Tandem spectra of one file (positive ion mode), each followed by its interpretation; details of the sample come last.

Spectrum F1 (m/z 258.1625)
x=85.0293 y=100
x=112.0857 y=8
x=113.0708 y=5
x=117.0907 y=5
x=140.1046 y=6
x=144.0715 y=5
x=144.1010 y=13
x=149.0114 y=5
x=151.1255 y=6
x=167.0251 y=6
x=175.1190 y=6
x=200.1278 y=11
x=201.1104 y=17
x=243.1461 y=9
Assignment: Tentative composition C15H20N3O+. May be an in-source fragment. Some main peaks are unassigned, so the spectrum may be mixed. RT = 3.2 min

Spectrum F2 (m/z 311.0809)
x=92.0502 y=19 (C6H6N+ (piece *c1ccc(N)cc1))
x=108.0446 y=36 (C6H6NO+)
x=154.0611 y=12 (C6H8N3O2+ (piece *Nc1cc(OC)nc(OC)n1))
x=155.0682 y=8
x=156.0112 y=42 (C6H6NO2S+ (piece *S(=O)(=O)c1ccc(N)cc1))
x=156.0766 y=100 (C6H10N3O2+ (piece *Nc1cc(OC)nc(OC)n1))
x=157.0793 y=7
x=173.0583 y=8
x=218.0224 y=8 (C6H8N3O4S+ (piece *S(=O)(=O)Nc1cc(OC)nc(OC)n1))
x=230.0794 y=5
x=245.1029 y=13 (C12H13N4O2+ (loss of H2O2S))
x=311.0806 y=21 (precursor)
Assignment: [M+H]+ of C12H14N4O4S, probably Sulfadimethoxine, COc1cc(NS(=O)(=O)c2ccc(N)cc2)nc(OC)n1. Likely class: Benzene and substituted derivatives. RT = 4.4 min.
Possible structures for C12H14N4O4S [M+H]+ (probability): Sulfadimethoxine, COc1cc(NS(=O)(=O)c2ccc(N)cc2)nc(OC)n1: 0.79 | sulphamoprine, COc1cc(OC)nc(NS(=O)(=O)c2ccc(N)cc2)n1: 0.09 | Sulfadoxine, COc1ncnc(NS(=O)(=O)c2ccc(N)cc2)c1OC: 0.05 | other: 0.07

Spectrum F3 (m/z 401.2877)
x=86.0973 y=13 (C5H12N+)
x=112.0860 y=4 (C5H10N3+)
x=115.0862 y=5 (C5H11N2O+)
x=158.0923 y=6 (C6H12N3O2+)
x=175.1187 y=23 (C6H15N4O2+)
x=185.1030 y=9 (C7H13N4O2+)
x=229.1545 y=9 (C11H21N2O3+)
x=253.1658 y=29 (C12H21N4O2+)
x=254.1666 y=4
x=270.1913 y=6 (C12H24N5O2+)
x=271.1766 y=36 (C12H23N4O3+)
x=288.2028 y=100 (C12H26N5O3+)
x=289.2047 y=16
x=401.2875 y=56 (precursor)
Assignment: [M+H]+ of C18H36N6O4; probably leucylisoleucylarginine, CCC(C)C(NC(=O)C(N)CC(C)C)C(=O)NC(CCCN=C(N)N)C(=O)O or a near isomer. Likely class: Polypeptides. RT = 3.1 min

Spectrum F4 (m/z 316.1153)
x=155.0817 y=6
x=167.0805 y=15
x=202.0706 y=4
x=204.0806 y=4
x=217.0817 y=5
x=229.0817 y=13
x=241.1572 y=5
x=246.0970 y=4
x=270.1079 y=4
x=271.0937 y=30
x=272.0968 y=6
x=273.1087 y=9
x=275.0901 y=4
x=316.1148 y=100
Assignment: Ranked ion formulas (unconfirmed): C12H18N3O7+ 0.53; C13H22N3O2S2+ 0.46. The first would be C12H17N3O7 as [M+H]+. Under C12H18N3O7+: fragments: 273.1087 C11H17N2O6+, 271.0937 C11H15N2O6+, 270.1079 C11H16N3O5+, 246.0970 C10H16NO6+, 229.0817 C9H13N2O5+, 217.0817 C8H13N2O5+, 202.0706 C8H12NO5+, 167.0805 C8H11N2O2+, 155.0817 C7H11N2O2+. Mass differences fit HNCO to 273.1087, CH3NO to 271.0937, CH2O2 to 270.1079. RT = 0.5 min

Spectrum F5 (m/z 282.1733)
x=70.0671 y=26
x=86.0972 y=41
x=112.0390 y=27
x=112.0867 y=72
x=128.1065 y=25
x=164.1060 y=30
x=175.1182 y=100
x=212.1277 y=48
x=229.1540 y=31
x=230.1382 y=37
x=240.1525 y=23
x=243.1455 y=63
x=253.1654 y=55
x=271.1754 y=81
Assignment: Low-mass fragments fit 86.0972 C5H12N+. RT = 3.2 min

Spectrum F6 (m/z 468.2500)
x=145.0279 y=26 (C9H5O2+)
x=147.0435 y=51 (C9H7O2+)
x=148.0482 y=10
x=177.0545 y=100 (C10H9O3+)
x=178.0572 y=10
x=184.0717 y=6
x=204.1003 y=40
x=234.1121 y=36 (C13H16NO3+)
x=275.1768 y=12 (C16H23N2O2+)
x=292.2014 y=24 (C16H26N3O2+)
x=305.1850 y=11 (C17H25N2O3+)
x=322.2127 y=27 (C17H28N3O3+)
x=323.2159 y=8
x=468.2523 y=17 (precursor)
Assignment: Tentatively COc1cc(C=CC(=O)NCCCCN(CCCN)C(=O)C=Cc2ccc(O)cc2)ccc1O or a related isomer (C26H33N3O5, [M+H]+). Likely class: Cinnamic acids and derivatives. RT = 3.9 min.
Possible structures for C26H33N3O5 [M+H]+ (probability): COc1cc(C=CC(=O)NCCCCN(CCCN)C(=O)C=Cc2ccc(O)cc2)ccc1O: 0.12 | COc1cc(C=CC(=O)NCCCCNCCCNC(=O)C=Cc2ccc(O)cc2)ccc1O: 0.11 | COc1cc(C=CC(=O)N(CCCCN)CCCNC(=O)C=Cc2ccc(O)cc2)ccc1O: 0.10 | COc1cc(C=CC(=O)NCCCNCCCCNC(=O)C=Cc2ccc(O)cc2)ccc1O: 0.05 | other: 0.62

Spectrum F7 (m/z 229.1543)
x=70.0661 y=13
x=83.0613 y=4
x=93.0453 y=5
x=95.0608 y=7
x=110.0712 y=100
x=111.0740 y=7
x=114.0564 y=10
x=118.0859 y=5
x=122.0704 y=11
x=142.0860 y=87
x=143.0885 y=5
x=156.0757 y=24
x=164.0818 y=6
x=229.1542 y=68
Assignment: Ion formula C11H21N2O3+; adduct and structure open. RT = 0.3 min

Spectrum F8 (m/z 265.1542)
x=72.0820 y=36 (C4H10N+)
x=103.0556 y=5
x=120.0807 y=100 (C8H10N+)
x=121.0827 y=9
x=137.0453 y=6
x=166.0849 y=16
x=179.0475 y=7
x=193.1722 y=11
Assignment: [M+H]+ of C14H20N2O3; probably Phenylalanylvaline, CC(C)C(NC(=O)C(N)Cc1ccccc1)C(=O)O or a near isomer. Likely class: Carboxylic acids and derivatives. A better scan would help confirm this. RT = 2.1 min.
Possible structures for C14H20N2O3 [M+H]+ (probability): Phenylalanylvaline, CC(C)C(NC(=O)C(N)Cc1ccccc1)C(=O)O: 0.72 | other: 0.28

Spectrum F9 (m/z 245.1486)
x=70.0665 y=7
x=100.0759 y=9 (C5H10NO+)
x=104.1065 y=4 (C5H14NO+)
x=112.0510 y=7
x=112.0771 y=2
x=114.0547 y=13 (C5H8NO2+)
x=116.0698 y=4 (C5H10NO2+)
x=118.0863 y=4 (C5H12NO2+)
x=130.0492 y=2 (C5H8NO3+)
x=132.0762 y=13
x=140.0704 y=13 (C7H10NO2+)
x=158.0807 y=5 (C7H12NO3+ (loss of C4H9NO))
x=215.1402 y=2 (C10H19N2O3+ (loss of CH2O))
x=245.1492 y=100 (precursor)
Assignment: Ion C11H21N2O4+, likely [M]+ of C11H21N2O4; structure open. Likely class: Carboxylic acids and derivatives. RT = 0.3 min.
Possible structures for C11H21N2O4 [M]+ (probability): C[N+](C)(C)C(CO)C(=O)N1CCCC1C(=O)O (in silico): 0.18 | other: 0.82

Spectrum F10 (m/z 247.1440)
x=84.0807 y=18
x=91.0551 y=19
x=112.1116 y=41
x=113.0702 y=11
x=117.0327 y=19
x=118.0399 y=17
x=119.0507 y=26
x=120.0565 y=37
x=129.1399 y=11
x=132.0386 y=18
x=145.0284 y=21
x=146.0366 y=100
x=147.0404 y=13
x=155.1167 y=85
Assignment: Low-mass fragments fit 129.1399 C7H17N2+, 112.1116 C7H14N+, 91.0551 C7H7+, 84.0807 C5H10N+. RT = 3.5 min

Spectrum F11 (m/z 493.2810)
x=98.0974 y=4 (C6H12N+)
x=119.0480 y=6
x=129.1389 y=8 (C7H17N2+)
x=155.1176 y=23 (C8H15N2O+)
x=214.1920 y=7 (C11H24N3O+)
x=229.2017 y=18 (C11H25N4O+)
x=251.0709 y=21 (C16H11O3+)
x=252.0749 y=4
x=265.0856 y=65 (C17H13O3+)
x=266.0886 y=15
x=322.1450 y=5 (C20H20NO3+)
x=464.2516 y=12 (C27H34N3O4+ (loss of CH3N))
x=476.2528 y=5 (C28H34N3O4+ (loss of NH3))
x=493.2808 y=100 (precursor)
Assignment: Tentatively O=C1C2c3cc(ccc3OC2c2ccc(O)cc2)C2CC(O)=NCCCN1CCCCNCCCN2 or a related isomer (C28H36N4O4, [M+H]+). RT = 3.4 min.
Possible structures for C28H36N4O4 [M+H]+ (probability): O=C1C2c3cc(ccc3OC2c2ccc(O)cc2)C2CC(O)=NCCCN1CCCCNCCCN2: 0.35 | O=C1CC2NCCCNCCCCN(CCCN1)C(=O)C=Cc1ccc(O)c(c1)Oc1ccc2cc1: 0.12 | O=C1CC2NCCCNCCCCN(CCCN1)C(=O)C1c3c(cccc32)OC1c1ccc(O)cc1: 0.11 | O=C1CC2NCCCCNCCCN(CCCN1)C(=O)C1c3cc2ccc3OC1c1ccc(O)cc1: 0.06 | other: 0.36

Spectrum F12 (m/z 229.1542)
x=70.0663 y=12 (C4H8N+)
x=96.0812 y=5 (C6H10N+)
x=114.0546 y=11 (C5H8NO2+)
x=124.0758 y=5 (C7H10NO+)
x=142.0859 y=100 (C7H12NO2+ (loss of C4H9NO))
x=143.0889 y=6
x=229.1541 y=80 (precursor)
Assignment: Tentatively Tmap, CC(C(=O)N1CCCC1C(=O)[O-])[N+](C)(C)C (C11H21N2O3, [M]+). RT = 0.4 min.
Possible structures (probability): Tmap, CC(C(=O)N1CCCC1C(=O)[O-])[N+](C)(C)C as [M]+: 0.69 | C[N+](C)(C)CCC(=O)N1CCCC1C(=O)O as [M]+ (in silico): 0.03 | other: 0.28

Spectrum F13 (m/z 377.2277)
x=86.0958 y=10 (C5H12N+)
x=164.1073 y=30 (C10H14NO+)
x=166.1227 y=17 (C10H16NO+)
x=182.1166 y=21 (C10H16NO2+)
x=200.1280 y=100 (C10H18NO3+)
x=201.1279 y=13 (C14H17O+)
x=210.1130 y=7
x=218.1362 y=11
x=228.1207 y=7
x=255.1684 y=9
x=277.1899 y=8 (C16H25N2O2+)
x=323.1976 y=49 (C17H27N2O4+ (loss of 3 H2O))
x=324.2000 y=7
x=341.2081 y=6 (C17H29N2O5+ (loss of 2 H2O))
Assignment: Ion C17H33N2O7+, likely [M+H]+ of C17H32N2O7; structure open. RT = 3.0 min

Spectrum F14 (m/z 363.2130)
x=114.0917 y=6 (C6H12NO+)
x=150.0911 y=61 (C9H12NO+)
x=152.1052 y=27
x=168.1006 y=29
x=182.1156 y=10
x=186.1119 y=100 (C9H16NO3+)
x=187.1166 y=8
x=200.1273 y=7 (C10H18NO3+)
x=204.1259 y=12
x=210.1113 y=9
x=241.1557 y=8 (C12H21N2O3+)
x=263.1723 y=6
x=309.1787 y=61
x=310.1816 y=11
Assignment: Ion C16H31N2O7+, likely [M+H]+ of C16H30N2O7; structure open. RT = 1.6 min

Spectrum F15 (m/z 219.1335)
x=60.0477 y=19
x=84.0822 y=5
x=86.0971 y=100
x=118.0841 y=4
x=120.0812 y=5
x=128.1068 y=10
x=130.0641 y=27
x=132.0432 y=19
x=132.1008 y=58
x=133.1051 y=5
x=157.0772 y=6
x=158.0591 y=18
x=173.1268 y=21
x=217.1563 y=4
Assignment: Ion formula C9H19N2O4+; adduct and structure open. A better scan would help confirm this. RT = 0.6 min

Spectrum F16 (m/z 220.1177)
x=90.0542 y=5 (C3H8NO2+)
x=95.0481 y=6
x=96.0836 y=4
x=98.0236 y=8 (C4H4NO2+)
x=103.0551 y=24 (C8H7+)
x=120.0809 y=100 (C8H10N+)
x=121.0823 y=4
x=124.0751 y=17 (C7H10NO+ (loss of C2H8O4))
x=142.0862 y=5 (C7H12NO2+ (loss of C2H6O3))
x=184.0950 y=4
x=202.1056 y=7
Assignment: [M+H]+ of C9H17NO5, probably pantothenic acid, CC(C)(CO)C(O)C(=O)NCCC(=O)O. RT = 0.7 min.
Possible structures for C9H17NO5 [M+H]+ (probability): pantothenic acid, CC(C)(CO)C(O)C(=O)NCCC(=O)O: 0.87 | other: 0.13

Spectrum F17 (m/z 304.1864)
x=74.0612 y=13 (C3H8NO+)
x=86.0965 y=8 (C5H12N+)
x=100.0761 y=8 (C5H10NO+)
x=101.0712 y=18 (C4H9N2O+)
x=127.0863 y=5 (C6H11N2O+)
x=132.1019 y=34 (C6H14NO2+)
x=145.0968 y=100 (C6H13N2O2+)
x=146.0987 y=6
x=157.1339 y=6 (C8H17N2O+)
x=173.0915 y=8 (C7H13N2O3+)
x=203.1378 y=13 (C9H19N2O3+)
Assignment: Ion C13H26N3O5+, likely [M+H]+ of C13H25N3O5; structure open. RT = 1.1 min.
Possible structures for C13H25N3O5 [M+H]+ (probability): Thr-Ala-Leu, CC(C)CC(NC(=O)C(C)NC(=O)C(N)C(C)O)C(=O)O: 0.10 | Thr-Ala-Ile, CCC(C)C(NC(=O)C(C)NC(=O)C(N)C(C)O)C(=O)O: 0.10 | other: 0.80

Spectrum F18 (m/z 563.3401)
x=230.1385 y=7 (C11H20NO4+)
x=253.1649 y=13
x=288.2030 y=10 (C12H26N5O3+)
x=330.2133 y=7 (C14H28N5O4+)
x=401.2873 y=18 (C18H37N6O4+)
x=414.2335 y=8 (C18H32N5O6+)
x=443.2973 y=22
x=444.3001 y=4
x=450.2550 y=17 (C18H36N5O8+)
x=462.2689 y=4
x=527.3194 y=27 (C24H43N6O7+ (loss of 2 H2O))
x=528.3210 y=9
x=545.3271 y=8 (C24H45N6O8+ (loss of H2O))
x=563.3395 y=100 (precursor)
Assignment: Tentative composition C24H47N6O9+. RT = 3.2 min

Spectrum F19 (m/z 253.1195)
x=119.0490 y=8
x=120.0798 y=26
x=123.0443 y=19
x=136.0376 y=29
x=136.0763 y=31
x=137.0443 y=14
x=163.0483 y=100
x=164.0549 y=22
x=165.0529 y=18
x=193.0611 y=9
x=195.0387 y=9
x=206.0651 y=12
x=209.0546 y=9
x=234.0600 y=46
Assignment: Tentative composition C12H17N2O4+. A better scan would help confirm this. Some main peaks are unassigned, so the spectrum may be mixed. RT = 0.5 min

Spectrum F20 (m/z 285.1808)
x=151.0841 y=7
x=166.1443 y=7
x=167.1503 y=5
x=181.1325 y=13 (C10H17N2O+)
x=195.1496 y=23 (C11H19N2O+ (loss of C3H6O3))
x=211.1118 y=5
x=267.1689 y=7 (C14H23N2O3+ (loss of H2O))
x=285.1810 y=100 (precursor)
Assignment: Tentative composition C14H25N2O4+. Another ion of the same compound would help confirm this. RT = 2.7 min

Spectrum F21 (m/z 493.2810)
x=98.0942 y=9
x=100.0738 y=9
x=155.1170 y=16 (C8H15N2O+)
x=169.1295 y=9
x=214.1899 y=21
x=251.0668 y=27
x=265.0851 y=23 (C17H13O3+)
x=266.0924 y=13 (C15H12N3O2+)
x=322.1416 y=15 (C18H18N4O2+•)
x=348.1220 y=13
x=422.2059 y=10 (C24H28N3O4+ (loss of C4H9N))
x=464.2519 y=9 (C27H34N3O4+ (loss of CH3N))
x=476.2528 y=13 (C28H34N3O4+ (loss of NH3))
x=493.2798 y=100 (precursor)
Assignment: Ion C28H37N4O4+, likely [M+H]+ of C28H36N4O4; structure open. A better scan would help confirm this. RT = 3.3 min.
Possible structures for C28H36N4O4 [M+H]+ (probability): O=C1C2c3cc(ccc3OC2c2ccc(O)cc2)C2CC(O)=NCCCN1CCCCNCCCN2: 0.22 | O=C1CC2NCCCNCCCCN(CCCN1)C(=O)C=Cc1ccc(O)c(c1)Oc1ccc2cc1: 0.12 | O=C1CC2NCCCNCCCCN(CCCN1)C(=O)C1c3c(cccc32)OC1c1ccc(O)cc1: 0.12 | other: 0.54

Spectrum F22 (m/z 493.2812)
x=120.0572 y=5
x=129.1384 y=5 (C7H17N2+)
x=155.1176 y=20 (C8H15N2O+)
x=214.1918 y=7 (C11H24N3O+)
x=229.2025 y=18 (C11H25N4O+)
x=251.0698 y=19 (C16H11O3+)
x=265.0858 y=70 (C17H13O3+)
x=266.0892 y=14
x=322.1438 y=5 (C20H20NO3+)
x=419.1960 y=6 (C25H27N2O4+ (loss of C3H10N2))
x=450.2383 y=6 (C26H32N3O4+ (loss of C2H5N))
x=464.2555 y=11 (C27H34N3O4+ (loss of CH3N))
x=465.2589 y=5
x=493.2807 y=100 (precursor)
Assignment: Tentatively O=C1C2c3cc(ccc3OC2c2ccc(O)cc2)C2CC(O)=NCCCN1CCCCNCCCN2 or a related isomer (C28H36N4O4, [M+H]+). RT = 3.5 min.
Possible structures for C28H36N4O4 [M+H]+ (probability): O=C1C2c3cc(ccc3OC2c2ccc(O)cc2)C2CC(O)=NCCCN1CCCCNCCCN2: 0.35 | O=C1CC2NCCCNCCCCN(CCCN1)C(=O)C=Cc1ccc(O)c(c1)Oc1ccc2cc1: 0.12 | O=C1CC2NCCCNCCCCN(CCCN1)C(=O)C1c3c(cccc32)OC1c1ccc(O)cc1: 0.11 | O=C1CC2NCCCCNCCCN(CCCN1)C(=O)C1c3cc2ccc3OC1c1ccc(O)cc1: 0.06 | other: 0.36

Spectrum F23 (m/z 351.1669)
x=84.0457 y=6
x=120.0806 y=100 (C8H10N+)
x=121.0841 y=7
x=165.1021 y=14 (C9H13N2O+)
x=186.0884 y=23 (C7H12N3O3+)
x=187.0718 y=19 (C7H11N2O4+)
x=204.0983 y=4 (C7H14N3O4+)
x=242.0809 y=4 (C14H12NO3+)
Assignment: [M+H]+ of C16H22N4O5; probably Phe-Gln-Gly, NC(=O)CCC(NC(=O)C(N)Cc1ccccc1)C(=O)NCC(=O)O or a near isomer. RT = 0.6 min.
Possible structures for C16H22N4O5 [M+H]+ (probability): Phe-Gln-Gly, NC(=O)CCC(NC(=O)C(N)Cc1ccccc1)C(=O)NCC(=O)O: 0.76 | other: 0.24

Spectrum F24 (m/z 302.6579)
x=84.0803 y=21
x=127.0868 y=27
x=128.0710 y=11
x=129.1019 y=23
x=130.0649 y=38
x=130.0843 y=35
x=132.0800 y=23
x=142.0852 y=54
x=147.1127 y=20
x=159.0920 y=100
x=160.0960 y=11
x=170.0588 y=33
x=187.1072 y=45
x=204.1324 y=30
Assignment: Low-mass fragments fit 84.0803 C5H10N+. RT = 2.7 min

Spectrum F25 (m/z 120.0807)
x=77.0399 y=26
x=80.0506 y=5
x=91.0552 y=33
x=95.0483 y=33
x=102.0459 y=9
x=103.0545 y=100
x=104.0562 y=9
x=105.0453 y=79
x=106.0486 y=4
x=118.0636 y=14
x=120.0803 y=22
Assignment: Ion formula C8H10N+; adduct and structure open. A better scan would help confirm this. RT = 0.6 min

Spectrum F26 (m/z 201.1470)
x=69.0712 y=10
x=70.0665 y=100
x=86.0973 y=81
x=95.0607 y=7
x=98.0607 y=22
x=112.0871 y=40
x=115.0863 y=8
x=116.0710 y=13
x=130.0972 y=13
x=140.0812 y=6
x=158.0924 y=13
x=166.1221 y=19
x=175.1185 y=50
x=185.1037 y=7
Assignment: Low-mass fragments fit 130.0972 C5H12N3O+. RT = 3.1 min

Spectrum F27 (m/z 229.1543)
x=70.0663 y=12 (C4H8N+)
x=96.0808 y=4 (C6H10N+)
x=110.0713 y=7
x=114.0548 y=10 (C5H8NO2+)
x=114.0913 y=4 (C6H12NO+)
x=124.0754 y=5 (C7H10NO+)
x=142.0859 y=100 (C7H12NO2+ (loss of C4H9NO))
x=143.0892 y=6
x=229.1541 y=82 (precursor)
Assignment: Tentatively Tmap, CC(C(=O)N1CCCC1C(=O)[O-])[N+](C)(C)C (C11H21N2O3, [M]+). RT = 0.4 min.
Possible structures (probability): Tmap, CC(C(=O)N1CCCC1C(=O)[O-])[N+](C)(C)C as [M]+: 0.69 | C[N+](C)(C)CCC(=O)N1CCCC1C(=O)O as [M]+ (in silico): 0.03 | other: 0.28

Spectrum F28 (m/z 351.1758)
x=86.0966 y=17 (C5H12N+)
x=120.0809 y=35 (C8H10N+)
x=154.0491 y=17 (C7H8NO3+)
x=164.1070 y=48 (C10H14NO+)
x=166.0850 y=15
x=188.0674 y=46
x=194.1183 y=13 (C11H16NO2+)
x=202.0686 y=13
x=212.1277 y=39 (C11H18NO3+)
x=230.1385 y=58 (C11H20NO4+)
x=267.1338 y=100 (C13H19N2O4+ (loss of CH8O4))
x=268.1387 y=17
x=297.1456 y=15 (C14H21N2O5+ (loss of 3 H2O))
x=315.1517 y=19
Assignment: Tentative composition C14H27N2O8+. RT = 0.5 min

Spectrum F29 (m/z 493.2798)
x=120.0566 y=4 (C6H6N3+)
x=129.1373 y=6
x=155.1180 y=17 (C8H15N2O+)
x=213.1241 y=4 (C10H17N2O3+)
x=214.1909 y=7 (C11H24N3O+)
x=229.2035 y=15 (C11H25N4O+)
x=251.0706 y=14 (C16H11O3+)
x=265.0854 y=60 (C17H13O3+)
x=266.0911 y=11
x=419.1944 y=4 (C25H27N2O4+ (loss of C3H10N2))
x=450.2437 y=6
x=464.2533 y=12 (C27H34N3O4+ (loss of CH3N))
x=476.2550 y=6 (C28H34N3O4+ (loss of NH3))
x=493.2816 y=100 (precursor)
Assignment: Tentatively O=C1C2c3cc(ccc3OC2c2ccc(O)cc2)C2CC(O)=NCCCN1CCCCNCCCN2 or a related isomer (C28H36N4O4, [M+H]+). RT = 3.4 min.
Possible structures for C28H36N4O4 [M+H]+ (probability): O=C1C2c3cc(ccc3OC2c2ccc(O)cc2)C2CC(O)=NCCCN1CCCCNCCCN2: 0.35 | O=C1CC2NCCCNCCCCN(CCCN1)C(=O)C=Cc1ccc(O)c(c1)Oc1ccc2cc1: 0.12 | O=C1CC2NCCCNCCCCN(CCCN1)C(=O)C1c3c(cccc32)OC1c1ccc(O)cc1: 0.11 | O=C1CC2NCCCCNCCCN(CCCN1)C(=O)C1c3cc2ccc3OC1c1ccc(O)cc1: 0.06 | other: 0.36

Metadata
Source given for the study: food metagenome
MS platform: maXis
Extract: ethanol-water (19:1)
Setting: solid material, frozen
Method: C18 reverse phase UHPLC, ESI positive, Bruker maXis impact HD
Material: Trout_raw
Data set: GFOP - Food - Beverage - Data set 1
